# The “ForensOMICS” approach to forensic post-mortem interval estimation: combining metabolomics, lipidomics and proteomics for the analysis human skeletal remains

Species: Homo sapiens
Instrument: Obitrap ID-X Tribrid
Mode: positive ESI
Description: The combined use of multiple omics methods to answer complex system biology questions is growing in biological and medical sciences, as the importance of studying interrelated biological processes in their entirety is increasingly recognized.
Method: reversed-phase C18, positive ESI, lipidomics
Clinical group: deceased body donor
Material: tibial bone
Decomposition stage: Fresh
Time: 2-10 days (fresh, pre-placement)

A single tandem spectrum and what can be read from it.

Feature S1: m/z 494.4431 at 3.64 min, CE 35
m_z=71.0856; I=100.0; assignment=C5H11+
m_z=74.0964; I=40.1
m_z=83.0855; I=43.1; assignment=C6H11+
m_z=85.1013; I=98.0; assignment=C6H13+
m_z=89.0597; I=66.7
m_z=179.1190; I=47.5
m_z=179.1279; I=55.0; assignment=C8H19O4+
m_z=241.9035; I=44.9
m_z=273.8799; I=40.5
m_z=347.6940; I=39.5
m_z=402.0353; I=39.7
m_z=449.3607; I=46.4
-> Ion formula probably C27H60NO6+. The call may need more than this one scan. Estimated probability 0.57.
